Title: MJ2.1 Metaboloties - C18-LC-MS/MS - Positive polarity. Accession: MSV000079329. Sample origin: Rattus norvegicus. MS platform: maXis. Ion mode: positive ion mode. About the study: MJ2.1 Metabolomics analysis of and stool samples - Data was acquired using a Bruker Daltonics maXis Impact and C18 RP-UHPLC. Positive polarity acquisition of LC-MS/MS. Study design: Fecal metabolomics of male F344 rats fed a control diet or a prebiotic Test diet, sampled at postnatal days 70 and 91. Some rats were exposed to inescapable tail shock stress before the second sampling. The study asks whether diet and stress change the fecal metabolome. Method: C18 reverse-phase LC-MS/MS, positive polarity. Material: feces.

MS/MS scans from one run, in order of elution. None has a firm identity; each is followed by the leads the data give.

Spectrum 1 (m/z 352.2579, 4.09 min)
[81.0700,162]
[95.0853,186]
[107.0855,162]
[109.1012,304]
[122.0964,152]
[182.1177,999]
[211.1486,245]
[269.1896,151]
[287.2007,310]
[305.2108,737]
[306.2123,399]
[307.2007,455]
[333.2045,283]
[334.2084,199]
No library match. No formula scored well. Losses from the precursor: C2H7N to 307.2007. Fragments with one fitting formula: 122.0964 C8H12N+, 109.1012 C8H13+, 107.0855 C8H11+, 95.0853 C7H11+, 81.0700 C6H9+.

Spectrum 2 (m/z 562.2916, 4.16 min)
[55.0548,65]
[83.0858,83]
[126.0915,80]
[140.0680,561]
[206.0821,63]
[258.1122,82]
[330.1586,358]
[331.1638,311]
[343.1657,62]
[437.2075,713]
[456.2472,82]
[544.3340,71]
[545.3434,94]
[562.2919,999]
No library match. No formula scored well. Fragments with one fitting formula: 126.0915 C7H12NO+, 83.0858 C6H11+, 55.0548 C4H7+.

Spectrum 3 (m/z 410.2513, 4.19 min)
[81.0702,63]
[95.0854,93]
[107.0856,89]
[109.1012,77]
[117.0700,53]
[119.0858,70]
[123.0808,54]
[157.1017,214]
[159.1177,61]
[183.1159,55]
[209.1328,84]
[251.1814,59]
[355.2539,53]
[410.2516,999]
Best ion formula, uncertain: C22H36NO6+. This scan alone may not settle the call.
Peak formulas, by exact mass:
  81.0702 = C6H9+
  95.0854 = C7H11+
  107.0856 = C8H11+
  109.1012 = C8H13+
  117.0700 = C9H9+
  119.0858 = C9H11+
  123.0808 = C8H11O+
  157.1017 = C12H13+
  159.1177 = C12H15+
  209.1328 = C16H17+
  410.2516 = C22H36NO6+ precursor

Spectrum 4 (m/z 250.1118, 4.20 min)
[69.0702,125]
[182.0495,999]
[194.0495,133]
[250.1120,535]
[M+H]+ of C11H15N5S; best candidate, uncertain: N-(3-methylbut-2-enyl)-2-methylsulfanyl-7H-purin-6-amine, CSc1nc(NCC=C(C)C)c2[nH]cnc2n1.
Peak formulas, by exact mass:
  69.0702 = C5H9+
  182.0495 = C6H8N5S+ (loss of C5H8)
  194.0495 = C7H8N5S+ (loss of C4H8)
  250.1120 = C11H16N5S+ precursor
Structure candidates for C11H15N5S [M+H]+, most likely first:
  N-(3-methylbut-2-enyl)-2-methylsulfanyl-7H-purin-6-amine, CSc1nc(NCC=C(C)C)c2[nH]cnc2n1 (0.62)
  something else (0.38)

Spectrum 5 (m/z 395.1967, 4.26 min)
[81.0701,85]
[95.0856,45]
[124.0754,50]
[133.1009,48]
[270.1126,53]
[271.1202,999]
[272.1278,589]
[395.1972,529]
Best ion formula, uncertain: C23H27N2O4+.
Peak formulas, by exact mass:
  81.0701 = C6H9+
  95.0856 = C7H11+
  124.0754 = C7H10NO+
  133.1009 = C10H13+
  270.1126 = C16H16NO3+
  271.1202 = C16H17NO3+•
  272.1278 = C16H18NO3+
  395.1972 = C23H27N2O4+ precursor

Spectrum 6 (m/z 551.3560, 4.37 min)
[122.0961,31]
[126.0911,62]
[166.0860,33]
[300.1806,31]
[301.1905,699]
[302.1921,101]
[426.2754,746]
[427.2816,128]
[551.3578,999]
Best ion formula, uncertain: C32H47N4O4+.
Peak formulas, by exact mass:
  122.0961 = C8H12N+
  126.0911 = C7H12NO+
  166.0860 = C9H12NO2+
  301.1905 = C18H25N2O2+
  426.2754 = C25H36N3O3+
  551.3578 = C32H47N4O4+ precursor

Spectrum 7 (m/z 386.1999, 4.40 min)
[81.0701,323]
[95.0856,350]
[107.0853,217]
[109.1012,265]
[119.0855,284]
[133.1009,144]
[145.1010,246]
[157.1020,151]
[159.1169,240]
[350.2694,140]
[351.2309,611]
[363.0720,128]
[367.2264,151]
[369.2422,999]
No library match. No formula scored well. Fragments with one fitting formula: 159.1169 C12H15+, 145.1010 C11H13+, 133.1009 C10H13+, 119.0855 C9H11+, 109.1012 C8H13+, 107.0853 C8H11+, 95.0856 C7H11+, 81.0701 C6H9+.

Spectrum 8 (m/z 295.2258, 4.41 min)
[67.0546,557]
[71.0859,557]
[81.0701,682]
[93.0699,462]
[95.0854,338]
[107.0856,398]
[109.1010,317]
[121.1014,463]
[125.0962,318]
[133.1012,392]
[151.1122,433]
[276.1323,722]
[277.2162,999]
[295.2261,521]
Likely formula C18H30O3 ([M+H]+, ion C18H31O3+). Likely class: Fatty Acyls.
Peak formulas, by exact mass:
  67.0546 = C5H7+
  71.0859 = C5H11+
  81.0701 = C6H9+
  93.0699 = C7H9+
  95.0854 = C7H11+
  107.0856 = C8H11+
  109.1010 = C8H13+
  121.1014 = C9H13+
  125.0962 = C8H13O+
  133.1012 = C10H13+
  151.1122 = C10H15O+
  277.2162 = C18H29O2+ (loss of H2O)
  295.2261 = C18H31O3+ precursor
